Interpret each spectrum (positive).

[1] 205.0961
132.075 3
136.936 5
146.061 20 C9H8NO+
147.060 4
159.094 9
160.095 6
188.071 100 C11H10NO2+
189.076 8
190.074 2
205.099 32
Which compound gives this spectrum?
Likely Tryptophan, NC(Cc1c[nH]c2ccccc12)C(=O)O (C11H12N2O2, [M+H]+). Class: Indoles and derivatives. Retention time: 53 s.
Possible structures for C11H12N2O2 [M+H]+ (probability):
- 0.82 Tryptophan, NC(Cc1c[nH]c2ccccc12)C(=O)O
- 0.18 none of these

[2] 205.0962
114.937 3
144.072 4
146.063 3
159.089 8
159.107 5
170.060 3
187.113 3
188.020 8
188.071 100 C11H10NO2+
188.188 1
189.071 15
190.163 2
199.989 2
205.096 24 C11H13N2O2+ (precursor)
Annotation?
Likely formula C11H12N2O2 ([M+H]+, ion C11H13N2O2+). A better scan would help confirm this. Retention time: 50 s.
Possible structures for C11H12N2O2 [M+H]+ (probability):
- 0.31 Tryptophan, NC(Cc1c[nH]c2ccccc12)C(=O)O
- 0.69 none of these

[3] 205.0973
144.071 6
146.058 13 C9H8NO+
159.096 12
170.061 6 C11H8NO+
187.143 6
188.039 15
188.070 100 C11H10NO2+
189.068 10
189.791 4
205.099 14
Which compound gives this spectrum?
Likely Tryptophan, NC(Cc1c[nH]c2ccccc12)C(=O)O (C11H12N2O2, [M+H]+). Class: Indoles and derivatives. A better scan would help confirm this. Retention time: 57 s.
Possible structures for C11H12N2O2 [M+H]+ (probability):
- 0.72 Tryptophan, NC(Cc1c[nH]c2ccccc12)C(=O)O
- 0.28 none of these

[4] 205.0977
146.064 9
147.068 9
161.097 3
172.929 1
176.005 4
184.033 4
187.982 6
188.068 100 C11H10NO2+
189.022 3
189.073 14
196.863 1
205.098 38 C11H13N2O2+ (precursor)
What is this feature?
Likely formula C11H12N2O2 ([M+H]+, ion C11H13N2O2+). A better scan would help confirm this. Retention time: 49 s.
Possible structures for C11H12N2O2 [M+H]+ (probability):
- 0.32 Tryptophan, NC(Cc1c[nH]c2ccccc12)C(=O)O
- 0.68 none of these

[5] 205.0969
84.964 8
142.042 5
144.078 8
146.059 14 C9H8NO+
159.091 12 C10H11N2+ tryptophan immonium
186.911 6
187.108 4
187.127 5
188.070 100 C11H10NO2+
189.070 14
205.096 13 C11H13N2O2+ (precursor)
Annotation?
Likely Tryptophan, NC(Cc1c[nH]c2ccccc12)C(=O)O (C11H12N2O2, [M+H]+). Class: Indoles and derivatives. Retention time: 56 s.
Possible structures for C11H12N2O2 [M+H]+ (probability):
- 0.81 Tryptophan, NC(Cc1c[nH]c2ccccc12)C(=O)O
- 0.19 none of these

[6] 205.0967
128.948 3
144.081 5 C10H10N+
146.057 8
163.946 3
170.060 6 C11H8NO+
188.045 8
188.069 100 C11H10NO2+
189.074 37
190.950 7
Which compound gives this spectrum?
[M+H]+ of C11H12N2O2; a weak lead is Tryptophan, NC(Cc1c[nH]c2ccccc12)C(=O)O or something close to it. A better scan would help confirm this. Retention time: 52 s.
Possible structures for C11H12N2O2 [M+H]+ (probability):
- 0.41 Tryptophan, NC(Cc1c[nH]c2ccccc12)C(=O)O
- 0.59 none of these

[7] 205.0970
124.085 6
144.991 7
146.062 13
170.065 5
188.070 100 C11H10NO2+
189.049 9
189.072 26
191.923 4
205.095 16 C11H13N2O2+ (precursor)
Best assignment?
Likely Tryptophan, NC(Cc1c[nH]c2ccccc12)C(=O)O (C11H12N2O2, [M+H]+). Class: Indoles and derivatives. A better scan would help confirm this. Retention time: 55 s.
Possible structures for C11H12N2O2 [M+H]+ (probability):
- 0.79 Tryptophan, NC(Cc1c[nH]c2ccccc12)C(=O)O
- 0.21 none of these

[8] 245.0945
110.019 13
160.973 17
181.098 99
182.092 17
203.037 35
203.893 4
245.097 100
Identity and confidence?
[M+H]+ of C10H16N2O3S; a weak lead is Cyclo(L-Pro-OMet), C[S+]([O-])CCC1NC(=O)C2CCCN2C1=O or something close to it. Class: Carboxylic acids and derivatives. A better scan would help confirm this. Retention time: 49 s.
Possible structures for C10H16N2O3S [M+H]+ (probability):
- 0.57 Cyclo(L-Pro-OMet), C[S+]([O-])CCC1NC(=O)C2CCCN2C1=O
- 0.43 none of these

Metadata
Source: Staphylococcus aureus
Mass spectrometer: maXis
Study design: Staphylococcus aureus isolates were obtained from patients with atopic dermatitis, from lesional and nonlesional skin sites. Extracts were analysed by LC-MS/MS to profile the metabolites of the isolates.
Material: bacterial isolate extract
Extract: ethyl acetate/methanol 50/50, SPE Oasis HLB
Clinical group: atopic dermatitis
Study: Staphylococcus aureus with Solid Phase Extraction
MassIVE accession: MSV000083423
